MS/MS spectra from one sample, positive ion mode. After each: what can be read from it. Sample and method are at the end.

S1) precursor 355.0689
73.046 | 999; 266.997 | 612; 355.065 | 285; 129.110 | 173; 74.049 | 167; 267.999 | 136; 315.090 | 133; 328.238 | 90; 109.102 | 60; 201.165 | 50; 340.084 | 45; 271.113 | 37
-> Reads as siloxane background ion. Estimated probability 0.95. Elutes at 23.6 min.

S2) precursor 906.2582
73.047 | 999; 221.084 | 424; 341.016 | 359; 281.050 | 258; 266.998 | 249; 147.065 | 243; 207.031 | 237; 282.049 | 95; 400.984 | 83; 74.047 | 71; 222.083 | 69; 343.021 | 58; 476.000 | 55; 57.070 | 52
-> Reads as siloxane background ion. Estimated probability 0.95. Elutes at 23.6 min.

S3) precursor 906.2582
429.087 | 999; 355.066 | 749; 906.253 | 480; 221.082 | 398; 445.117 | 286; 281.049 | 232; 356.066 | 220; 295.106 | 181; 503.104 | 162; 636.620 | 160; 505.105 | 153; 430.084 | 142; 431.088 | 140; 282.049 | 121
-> Reads as siloxane background ion. A better scan would help confirm this. Estimated probability 0.93. Elutes at 23.6 min.

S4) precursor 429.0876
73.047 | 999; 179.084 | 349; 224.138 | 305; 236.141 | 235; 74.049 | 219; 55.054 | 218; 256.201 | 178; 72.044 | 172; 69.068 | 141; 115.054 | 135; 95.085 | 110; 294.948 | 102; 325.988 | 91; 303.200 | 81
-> Reads as siloxane background ion. A better scan would help confirm this. Estimated probability 0.93. Elutes at 23.6 min.

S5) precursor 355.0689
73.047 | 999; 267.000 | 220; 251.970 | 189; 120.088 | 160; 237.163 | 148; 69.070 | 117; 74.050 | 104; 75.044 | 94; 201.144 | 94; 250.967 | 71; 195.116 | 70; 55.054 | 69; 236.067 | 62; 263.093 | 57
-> Fragments with one fitting formula: 75.044 C3H7O2+, 69.070 C5H9+, 55.054 C4H7+. Formula: undetermined. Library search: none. Elutes at 23.6 min.

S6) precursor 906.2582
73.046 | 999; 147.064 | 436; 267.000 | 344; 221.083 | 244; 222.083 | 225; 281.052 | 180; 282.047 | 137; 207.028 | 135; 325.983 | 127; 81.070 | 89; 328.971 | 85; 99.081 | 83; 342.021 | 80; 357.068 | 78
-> Reads as siloxane background ion. Estimated probability 0.95. Elutes at 23.5 min.

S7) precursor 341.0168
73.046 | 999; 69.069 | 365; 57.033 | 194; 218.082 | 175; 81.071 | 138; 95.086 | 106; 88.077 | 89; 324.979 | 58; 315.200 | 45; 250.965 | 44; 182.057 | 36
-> Reads as siloxane background ion. A better scan would help confirm this. Estimated probability 0.93. Elutes at 23.6 min.

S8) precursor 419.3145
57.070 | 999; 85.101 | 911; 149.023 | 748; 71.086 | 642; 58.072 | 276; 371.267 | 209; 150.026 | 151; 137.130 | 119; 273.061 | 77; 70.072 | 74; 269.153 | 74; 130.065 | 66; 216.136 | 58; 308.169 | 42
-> Tentative formulas, best first: C26H43O4+, score 0.70. Top candidate: [M+H]+ of C26H42O4. If C26H43O4+: assigned ions: 149.023 C8H5O3+, 85.101 C6H13+, 71.086 C5H11+, 57.070 C4H9+. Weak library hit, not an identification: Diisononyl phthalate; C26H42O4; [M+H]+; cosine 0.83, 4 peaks. Elutes at 23.6 min.

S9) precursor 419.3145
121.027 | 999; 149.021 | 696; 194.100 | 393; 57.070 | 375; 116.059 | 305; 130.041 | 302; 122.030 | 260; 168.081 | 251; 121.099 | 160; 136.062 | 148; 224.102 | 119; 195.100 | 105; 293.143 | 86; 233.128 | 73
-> C26H43O4+; most likely C26H42O4 as [M+H]+. No structure assigned. Much of the strong signal is not assigned to this ion. Elutes at 23.6 min.

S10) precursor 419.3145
149.022 | 999 C8H5O3+; 71.085 | 527 C5H11+; 85.102 | 463 C6H13+; 135.060 | 219; 93.033 | 213 C6H5O+; 163.055 | 200; 378.198 | 177; 85.064 | 156 C5H9O+; 263.140 | 139; 376.139 | 121; 275.172 | 99; 95.084 | 95; 241.159 | 71; 133.102 | 62
-> Best ion formula, uncertain: C26H43O4+. Class: Benzene and substituted derivatives. Estimated probability 0.69. Elutes at 23.6 min.
Ranked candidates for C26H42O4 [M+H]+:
- Maxacalcitol, C=C1C(=CC=C2CCCC3(C)C2CCC3C(C)OCCC(C)(C)O)CC(O)CC1O: 24%
- Diisononyl phthalate, CC(C)CCCCCCOC(=O)c1ccccc1C(=O)OCCCCCCC(C)C: 6%
- Octyl decyl phthalate, CCCCCCCCCCOC(=O)c1ccccc1C(=O)OCCCCCCCC: 3%
- none of these: 67%

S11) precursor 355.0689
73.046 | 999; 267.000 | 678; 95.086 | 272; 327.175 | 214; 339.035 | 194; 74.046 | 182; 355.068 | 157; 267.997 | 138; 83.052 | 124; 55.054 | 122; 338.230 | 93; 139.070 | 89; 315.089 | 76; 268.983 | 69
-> Reads as siloxane background ion. Estimated probability 0.95. Elutes at 23.6 min.

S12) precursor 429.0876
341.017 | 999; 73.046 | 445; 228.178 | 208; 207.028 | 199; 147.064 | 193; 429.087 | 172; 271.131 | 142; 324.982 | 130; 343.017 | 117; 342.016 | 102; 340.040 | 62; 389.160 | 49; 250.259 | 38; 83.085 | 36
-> Reads as siloxane background ion. Estimated probability 0.95. Elutes at 23.6 min.

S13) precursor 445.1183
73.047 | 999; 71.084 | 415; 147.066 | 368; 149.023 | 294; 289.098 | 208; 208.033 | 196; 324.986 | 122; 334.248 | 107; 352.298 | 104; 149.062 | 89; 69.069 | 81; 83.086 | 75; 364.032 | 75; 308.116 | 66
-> Fragments with one fitting formula: 83.086 C6H11+, 69.069 C5H9+. Formula: undetermined. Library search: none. Elutes at 23.5 min.

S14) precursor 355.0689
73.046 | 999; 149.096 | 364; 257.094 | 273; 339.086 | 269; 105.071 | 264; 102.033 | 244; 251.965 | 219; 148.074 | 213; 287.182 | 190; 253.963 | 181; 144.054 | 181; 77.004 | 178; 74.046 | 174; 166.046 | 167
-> Reads as siloxane background ion. A better scan would help confirm this. Estimated probability 0.93. Elutes at 23.6 min.

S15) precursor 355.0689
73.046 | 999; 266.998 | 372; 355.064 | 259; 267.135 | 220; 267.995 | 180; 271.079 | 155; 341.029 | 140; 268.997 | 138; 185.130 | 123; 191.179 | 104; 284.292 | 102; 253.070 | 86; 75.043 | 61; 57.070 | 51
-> Reads as siloxane background ion. Estimated probability 0.95. Elutes at 23.5 min.

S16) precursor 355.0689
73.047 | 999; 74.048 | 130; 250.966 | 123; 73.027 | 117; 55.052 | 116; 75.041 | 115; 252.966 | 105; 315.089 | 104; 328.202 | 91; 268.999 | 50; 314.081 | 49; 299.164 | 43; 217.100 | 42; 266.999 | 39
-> Reads as siloxane background ion. Estimated probability 0.95. Elutes at 23.5 min.

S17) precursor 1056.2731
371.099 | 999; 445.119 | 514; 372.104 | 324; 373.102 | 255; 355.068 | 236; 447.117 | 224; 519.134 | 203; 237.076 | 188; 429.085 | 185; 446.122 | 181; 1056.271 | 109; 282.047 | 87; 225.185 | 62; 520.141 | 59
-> Reads as siloxane background ion. A better scan would help confirm this. Estimated probability 0.93. Elutes at 23.6 min.

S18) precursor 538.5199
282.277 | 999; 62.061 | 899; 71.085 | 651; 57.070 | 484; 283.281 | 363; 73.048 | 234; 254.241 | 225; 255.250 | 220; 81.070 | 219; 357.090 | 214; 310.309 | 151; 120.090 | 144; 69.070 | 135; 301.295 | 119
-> Fragments with one fitting formula: 81.070 C6H9+, 71.085 C5H11+, 69.070 C5H9+, 57.070 C4H9+. Formula: undetermined. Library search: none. Elutes at 23.6 min.

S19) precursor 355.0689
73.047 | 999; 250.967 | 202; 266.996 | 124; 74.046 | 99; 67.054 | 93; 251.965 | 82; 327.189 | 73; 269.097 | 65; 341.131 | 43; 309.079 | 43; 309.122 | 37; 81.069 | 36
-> Reads as siloxane background ion. Estimated probability 0.95. Elutes at 23.6 min.

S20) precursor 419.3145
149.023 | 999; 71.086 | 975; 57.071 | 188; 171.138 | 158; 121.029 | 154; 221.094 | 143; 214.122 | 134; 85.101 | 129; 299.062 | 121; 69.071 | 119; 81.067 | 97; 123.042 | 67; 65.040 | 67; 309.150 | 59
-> Fragments with one fitting formula: 85.101 C6H13+, 71.086 C5H11+, 57.071 C4H9+. Formula: undetermined. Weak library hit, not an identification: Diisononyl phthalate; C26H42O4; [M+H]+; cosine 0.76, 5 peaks. Elutes at 23.6 min.

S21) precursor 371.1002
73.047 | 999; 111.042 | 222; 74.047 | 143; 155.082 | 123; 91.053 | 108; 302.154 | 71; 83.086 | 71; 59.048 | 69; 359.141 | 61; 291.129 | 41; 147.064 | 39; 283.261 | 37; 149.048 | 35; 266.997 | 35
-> Fragments with one fitting formula: 83.086 C6H11+, 59.048 C3H7O+. Formula: undetermined. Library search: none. Elutes at 23.5 min.

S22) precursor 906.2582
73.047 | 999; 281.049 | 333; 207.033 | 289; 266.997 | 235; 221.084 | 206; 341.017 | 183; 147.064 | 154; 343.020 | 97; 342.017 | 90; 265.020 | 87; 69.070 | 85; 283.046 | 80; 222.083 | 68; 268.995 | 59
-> Reads as siloxane background ion. Estimated probability 0.95. Elutes at 23.6 min.

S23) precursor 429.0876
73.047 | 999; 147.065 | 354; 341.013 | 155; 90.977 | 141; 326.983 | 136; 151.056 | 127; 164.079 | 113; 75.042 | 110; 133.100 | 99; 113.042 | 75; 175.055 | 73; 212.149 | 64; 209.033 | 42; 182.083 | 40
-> Reads as siloxane background ion. A better scan would help confirm this. Estimated probability 0.93. Elutes at 23.5 min.

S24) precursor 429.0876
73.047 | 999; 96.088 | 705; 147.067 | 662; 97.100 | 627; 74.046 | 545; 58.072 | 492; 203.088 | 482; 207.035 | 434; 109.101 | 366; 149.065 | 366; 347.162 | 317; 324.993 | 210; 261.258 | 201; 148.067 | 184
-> Reads as siloxane background ion. A better scan would help confirm this. Estimated probability 0.93. Elutes at 23.6 min.

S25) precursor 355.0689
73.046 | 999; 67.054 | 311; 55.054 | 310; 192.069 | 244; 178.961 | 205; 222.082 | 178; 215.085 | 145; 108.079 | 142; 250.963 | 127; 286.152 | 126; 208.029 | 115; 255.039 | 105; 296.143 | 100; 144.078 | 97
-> Reads as siloxane background ion. A better scan would help confirm this. Estimated probability 0.93. Elutes at 23.5 min.

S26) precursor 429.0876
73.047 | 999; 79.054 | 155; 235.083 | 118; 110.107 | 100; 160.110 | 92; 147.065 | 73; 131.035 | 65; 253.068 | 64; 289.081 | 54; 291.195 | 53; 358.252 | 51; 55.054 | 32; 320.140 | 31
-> Reads as siloxane background ion. A better scan would help confirm this. Estimated probability 0.93. Elutes at 23.5 min.

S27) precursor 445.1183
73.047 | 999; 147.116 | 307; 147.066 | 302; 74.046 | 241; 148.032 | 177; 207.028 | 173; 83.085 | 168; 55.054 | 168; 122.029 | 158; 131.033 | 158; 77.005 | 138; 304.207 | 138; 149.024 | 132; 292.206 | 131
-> Fragments with one fitting formula: 147.116 C11H15+, 83.085 C6H11+, 55.054 C4H7+. Formula: undetermined. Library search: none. Elutes at 23.5 min.

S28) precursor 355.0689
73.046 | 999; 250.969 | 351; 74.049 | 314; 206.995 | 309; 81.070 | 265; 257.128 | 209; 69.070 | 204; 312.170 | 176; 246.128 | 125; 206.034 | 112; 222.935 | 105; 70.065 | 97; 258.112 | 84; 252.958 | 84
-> Reads as siloxane background ion. A better scan would help confirm this. Estimated probability 0.93. Elutes at 23.6 min.

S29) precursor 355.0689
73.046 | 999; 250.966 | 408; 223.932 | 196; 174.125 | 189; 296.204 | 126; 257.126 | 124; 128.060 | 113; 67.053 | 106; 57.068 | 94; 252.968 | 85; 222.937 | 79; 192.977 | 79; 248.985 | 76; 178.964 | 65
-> Reads as siloxane background ion. A better scan would help confirm this. Estimated probability 0.93. Elutes at 23.6 min.

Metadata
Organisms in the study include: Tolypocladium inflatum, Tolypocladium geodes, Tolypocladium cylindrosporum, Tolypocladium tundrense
MS platform: 6545 Q-TOF LC/MS
Preparation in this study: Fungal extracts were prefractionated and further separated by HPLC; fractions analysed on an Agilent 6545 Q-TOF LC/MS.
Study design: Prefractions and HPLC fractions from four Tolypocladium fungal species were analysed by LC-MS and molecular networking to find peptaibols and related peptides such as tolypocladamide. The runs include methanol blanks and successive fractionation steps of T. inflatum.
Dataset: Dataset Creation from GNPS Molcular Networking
